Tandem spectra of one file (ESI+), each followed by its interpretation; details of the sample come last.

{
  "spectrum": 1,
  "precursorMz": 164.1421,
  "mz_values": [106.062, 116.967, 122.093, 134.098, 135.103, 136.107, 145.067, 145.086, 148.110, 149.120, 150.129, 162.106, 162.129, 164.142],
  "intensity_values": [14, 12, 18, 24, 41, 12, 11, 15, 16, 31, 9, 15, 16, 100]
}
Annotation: The ion is C11H18N+. This scan alone may not settle the call. tR 727 s.

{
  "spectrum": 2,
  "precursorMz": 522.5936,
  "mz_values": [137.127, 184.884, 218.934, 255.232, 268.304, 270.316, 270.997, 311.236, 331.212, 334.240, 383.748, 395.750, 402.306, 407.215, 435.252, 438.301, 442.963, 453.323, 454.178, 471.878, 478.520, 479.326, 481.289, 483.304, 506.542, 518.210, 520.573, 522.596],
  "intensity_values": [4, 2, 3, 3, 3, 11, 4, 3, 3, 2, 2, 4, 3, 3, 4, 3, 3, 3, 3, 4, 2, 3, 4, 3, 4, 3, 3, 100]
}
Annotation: Tentative composition C36H76N+. This scan alone may not settle the call. tR 742 s.

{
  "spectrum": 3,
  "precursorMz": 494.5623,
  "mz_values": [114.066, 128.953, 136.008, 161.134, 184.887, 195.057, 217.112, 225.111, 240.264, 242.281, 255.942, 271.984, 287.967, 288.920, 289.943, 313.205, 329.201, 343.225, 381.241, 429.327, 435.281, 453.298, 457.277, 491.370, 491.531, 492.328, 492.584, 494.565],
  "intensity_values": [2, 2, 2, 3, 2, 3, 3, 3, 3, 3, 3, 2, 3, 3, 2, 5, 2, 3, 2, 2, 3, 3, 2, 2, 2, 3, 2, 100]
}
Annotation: Tentative composition C34H72N+. This scan alone may not settle the call. tR 742 s.

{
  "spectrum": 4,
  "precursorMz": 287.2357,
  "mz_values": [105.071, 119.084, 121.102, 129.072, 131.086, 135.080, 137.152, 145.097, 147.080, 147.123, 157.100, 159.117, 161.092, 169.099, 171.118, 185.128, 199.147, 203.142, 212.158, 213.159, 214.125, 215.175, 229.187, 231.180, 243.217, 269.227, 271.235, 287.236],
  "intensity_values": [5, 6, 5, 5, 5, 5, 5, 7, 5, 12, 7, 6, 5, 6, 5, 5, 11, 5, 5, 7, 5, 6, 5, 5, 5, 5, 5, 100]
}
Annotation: The ion is C20H31O+. This scan alone may not settle the call. tR 743 s.

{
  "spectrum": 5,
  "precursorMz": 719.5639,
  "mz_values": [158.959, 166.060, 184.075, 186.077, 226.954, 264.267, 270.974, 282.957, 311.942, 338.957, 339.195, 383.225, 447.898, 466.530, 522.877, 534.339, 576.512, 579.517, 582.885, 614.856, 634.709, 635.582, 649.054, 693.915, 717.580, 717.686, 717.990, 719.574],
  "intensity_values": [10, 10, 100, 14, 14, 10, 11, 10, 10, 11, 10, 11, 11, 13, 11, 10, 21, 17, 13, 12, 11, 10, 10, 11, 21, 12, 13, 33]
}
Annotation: Tentative composition C39H80N2O7P+. This scan alone may not settle the call. tR 745 s.

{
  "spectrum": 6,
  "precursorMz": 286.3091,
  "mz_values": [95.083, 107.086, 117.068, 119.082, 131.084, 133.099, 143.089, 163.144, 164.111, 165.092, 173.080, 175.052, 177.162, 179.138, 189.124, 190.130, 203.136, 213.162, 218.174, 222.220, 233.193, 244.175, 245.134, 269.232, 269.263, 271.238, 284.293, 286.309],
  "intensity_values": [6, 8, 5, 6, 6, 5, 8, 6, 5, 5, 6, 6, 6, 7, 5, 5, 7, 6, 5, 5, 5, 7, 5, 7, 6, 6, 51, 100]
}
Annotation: Tentative composition C18H40NO+. This scan alone may not settle the call. tR 746 s.

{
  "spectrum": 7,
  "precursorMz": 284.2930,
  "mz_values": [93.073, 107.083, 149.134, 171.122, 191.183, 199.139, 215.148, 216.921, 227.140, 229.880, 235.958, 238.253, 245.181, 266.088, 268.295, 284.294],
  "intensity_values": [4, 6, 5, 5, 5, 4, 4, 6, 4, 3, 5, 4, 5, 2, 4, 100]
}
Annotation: Tentative composition C18H38NO+. This scan alone may not settle the call. tR 748 s.

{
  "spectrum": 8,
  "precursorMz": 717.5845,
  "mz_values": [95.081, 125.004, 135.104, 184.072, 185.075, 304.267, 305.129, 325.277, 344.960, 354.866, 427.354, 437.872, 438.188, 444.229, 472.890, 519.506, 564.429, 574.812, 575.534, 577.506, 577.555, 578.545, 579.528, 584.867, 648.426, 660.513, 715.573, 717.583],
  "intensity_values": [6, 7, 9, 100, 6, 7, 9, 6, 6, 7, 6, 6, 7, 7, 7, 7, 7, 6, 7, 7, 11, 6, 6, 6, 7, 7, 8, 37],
  "label": ["", "", "", "C5H15NO4P+", "", "", "", "", "", "", "", "", "", "", "", "", "", "", "", "", "", "", "", "", "", "", "", "C40H82N2O6P+ (precursor)"]
}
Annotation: Tentatively the lipid SM 35:1;O2 (C40H81N2O6P, [M+H]+). This scan alone may not settle the call. tR 749 s.

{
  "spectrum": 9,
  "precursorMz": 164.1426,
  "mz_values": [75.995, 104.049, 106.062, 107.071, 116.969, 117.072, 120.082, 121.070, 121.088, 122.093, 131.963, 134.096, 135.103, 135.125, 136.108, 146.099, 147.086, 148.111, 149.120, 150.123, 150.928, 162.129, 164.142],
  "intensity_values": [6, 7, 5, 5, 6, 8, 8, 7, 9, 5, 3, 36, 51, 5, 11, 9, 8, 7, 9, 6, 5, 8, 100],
  "label": ["", "", "", "", "", "", "", "", "", "", "", "C9H12N+ loss of C2H6", "", "", "", "", "", "C10H14N+ loss of CH4", "", "", "", "", "C11H18N+ (precursor)"]
}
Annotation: Tentative composition C11H18N+. tR 753 s.

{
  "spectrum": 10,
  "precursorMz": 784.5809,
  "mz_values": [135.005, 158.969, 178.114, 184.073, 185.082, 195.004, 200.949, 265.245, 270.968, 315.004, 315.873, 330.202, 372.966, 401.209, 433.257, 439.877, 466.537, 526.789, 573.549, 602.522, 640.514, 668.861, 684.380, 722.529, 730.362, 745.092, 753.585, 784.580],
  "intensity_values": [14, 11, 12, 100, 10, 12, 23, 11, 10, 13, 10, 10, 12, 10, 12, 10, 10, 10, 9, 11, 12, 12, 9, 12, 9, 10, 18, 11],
  "label": ["", "CH4O7P+", "", "", "C9H13O4+", "C5H8O6P+", "", "", "", "", "", "", "", "", "", "", "C32H68N+", "", "", "", "", "", "", "", "", "", "", "C44H83NO8P+ (precursor)"]
}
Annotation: Tentatively the lipid PC 36:3 (C44H82NO8P, [M+H]+). tR 754 s.

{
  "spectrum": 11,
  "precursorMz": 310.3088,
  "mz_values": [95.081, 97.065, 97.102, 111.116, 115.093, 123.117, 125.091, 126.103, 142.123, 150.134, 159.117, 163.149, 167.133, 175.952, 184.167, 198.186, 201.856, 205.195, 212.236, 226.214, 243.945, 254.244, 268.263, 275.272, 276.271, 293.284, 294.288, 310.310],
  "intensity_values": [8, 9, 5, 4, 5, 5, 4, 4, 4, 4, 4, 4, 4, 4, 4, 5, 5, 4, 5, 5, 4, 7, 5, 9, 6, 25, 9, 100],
  "label": ["", "C6H9O+", "C7H13+", "C8H15+ loss of C12H25NO", "", "C9H15+ loss of C11H25NO", "", "", "C8H16NO+ loss of C12H24", "", "", "C12H19+ loss of C8H21NO", "", "", "C11H22NO+ loss of C9H18", "C12H24NO+ loss of C8H16", "", "", "C14H30N+ loss of C6H10O", "C14H28NO+ loss of C6H12", "", "C16H32NO+ loss of C4H8", "C17H34NO+ loss of C3H6", "C20H35+ loss of H2O + NH3", "C19H34N+ loss of CH6O", "C20H37O+ loss of NH3", "", "C20H40NO+ (precursor)"]
}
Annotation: Tentatively the lipid FA 20:1 amide (C20H39NO, [M+H]+). This scan alone may not settle the call. tR 756 s.

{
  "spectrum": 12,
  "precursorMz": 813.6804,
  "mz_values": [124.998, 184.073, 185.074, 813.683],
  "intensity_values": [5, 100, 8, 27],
  "label": ["", "C5H15NO4P+", "", "C47H94N2O6P+ (precursor)"]
}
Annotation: Likely the lipid SM 42:2;O2 (C47H93N2O6P, [M+H]+). tR 757 s.

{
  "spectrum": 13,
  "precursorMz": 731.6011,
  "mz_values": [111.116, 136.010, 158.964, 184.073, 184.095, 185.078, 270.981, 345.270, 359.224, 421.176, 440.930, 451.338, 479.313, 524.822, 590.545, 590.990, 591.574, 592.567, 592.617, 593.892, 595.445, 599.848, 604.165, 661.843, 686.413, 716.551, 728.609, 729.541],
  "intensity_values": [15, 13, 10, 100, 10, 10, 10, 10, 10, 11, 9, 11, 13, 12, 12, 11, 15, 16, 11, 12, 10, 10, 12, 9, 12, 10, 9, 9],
  "label": ["C8H15+", "", "", "C5H15NO4P+", "C9H14NO3+", "", "", "", "", "", "", "", "", "", "", "", "", "C38H74NO3+ loss of C3H10NO3P", "", "", "", "", "", "", "", "", "", ""]
}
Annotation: Tentative composition C41H84N2O6P+. This scan alone may not settle the call. tR 764 s.

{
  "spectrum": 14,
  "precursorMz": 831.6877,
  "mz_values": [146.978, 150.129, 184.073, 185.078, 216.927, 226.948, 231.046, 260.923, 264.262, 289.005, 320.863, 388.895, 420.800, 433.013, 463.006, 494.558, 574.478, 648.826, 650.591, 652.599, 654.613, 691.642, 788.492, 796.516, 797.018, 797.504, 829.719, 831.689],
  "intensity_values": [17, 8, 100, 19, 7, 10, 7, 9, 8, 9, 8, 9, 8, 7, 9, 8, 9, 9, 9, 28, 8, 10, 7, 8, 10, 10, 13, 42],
  "label": ["", "", "C5H15NO4P+", "", "", "", "", "", "", "", "", "", "", "", "", "", "", "", "", "", "", "", "", "", "", "", "", "C47H96N2O7P+ (precursor)"]
}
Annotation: Tentative composition C47H96N2O7P+. This scan alone may not settle the call. tR 765 s.

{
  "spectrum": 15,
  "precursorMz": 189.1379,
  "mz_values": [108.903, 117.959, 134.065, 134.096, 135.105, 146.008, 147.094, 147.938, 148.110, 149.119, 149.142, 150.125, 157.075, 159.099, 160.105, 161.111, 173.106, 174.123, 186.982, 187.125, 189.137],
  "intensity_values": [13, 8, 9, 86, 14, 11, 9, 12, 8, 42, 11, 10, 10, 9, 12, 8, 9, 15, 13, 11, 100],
  "label": ["", "", "", "C9H12N+ loss of C3H5N", "", "", "", "", "C10H14N+ loss of C2H3N", "", "", "", "", "", "", "", "C11H13N2+ loss of CH4", "", "", "", "C12H17N2+ (precursor)"]
}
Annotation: The ion is C12H17N2+. This scan alone may not settle the call. tR 767 s.

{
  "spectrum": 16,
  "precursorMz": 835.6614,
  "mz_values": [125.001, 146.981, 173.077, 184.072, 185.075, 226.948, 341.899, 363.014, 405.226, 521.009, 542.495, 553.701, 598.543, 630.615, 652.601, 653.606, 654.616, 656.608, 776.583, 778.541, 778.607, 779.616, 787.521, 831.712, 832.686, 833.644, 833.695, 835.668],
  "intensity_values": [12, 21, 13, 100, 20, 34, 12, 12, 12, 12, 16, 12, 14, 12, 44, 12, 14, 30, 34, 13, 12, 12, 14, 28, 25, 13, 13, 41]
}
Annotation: Tentative composition C49H92N2O6P+. This scan alone may not settle the call. tR 773 s.

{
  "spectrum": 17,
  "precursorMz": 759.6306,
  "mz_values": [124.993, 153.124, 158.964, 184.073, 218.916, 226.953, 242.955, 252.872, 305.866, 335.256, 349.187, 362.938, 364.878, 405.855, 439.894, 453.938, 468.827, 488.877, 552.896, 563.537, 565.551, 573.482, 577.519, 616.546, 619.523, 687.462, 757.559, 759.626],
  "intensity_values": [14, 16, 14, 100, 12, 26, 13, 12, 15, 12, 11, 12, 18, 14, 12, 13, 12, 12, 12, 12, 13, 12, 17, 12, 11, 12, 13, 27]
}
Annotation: Tentative composition C43H88N2O6P+. This scan alone may not settle the call. Some main peaks are unassigned, so the spectrum may be mixed. tR 774 s.

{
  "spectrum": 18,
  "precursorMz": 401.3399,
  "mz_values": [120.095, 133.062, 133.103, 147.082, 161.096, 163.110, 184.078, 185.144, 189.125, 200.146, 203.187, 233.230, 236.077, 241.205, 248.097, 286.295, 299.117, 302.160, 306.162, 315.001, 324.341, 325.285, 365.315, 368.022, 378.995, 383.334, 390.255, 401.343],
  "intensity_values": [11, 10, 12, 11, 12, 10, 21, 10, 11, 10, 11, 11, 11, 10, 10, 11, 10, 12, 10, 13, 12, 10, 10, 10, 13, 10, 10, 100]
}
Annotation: Tentative composition C27H45O2+. This scan alone may not settle the call. tR 777 s.

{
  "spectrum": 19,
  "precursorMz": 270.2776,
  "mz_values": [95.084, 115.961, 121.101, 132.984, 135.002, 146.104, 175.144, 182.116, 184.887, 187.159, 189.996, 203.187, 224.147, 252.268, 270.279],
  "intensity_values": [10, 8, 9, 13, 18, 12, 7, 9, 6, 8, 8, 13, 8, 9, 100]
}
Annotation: Tentative composition C17H36NO+. This scan alone may not settle the call. tR 787 s.

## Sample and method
Sample origin: Streptococcus vestibularis
Instrument: maXis
This injection: material: biofilm extract
Dataset: LCMS data from oral isolates during in vitro metabolism of sugar and lactate
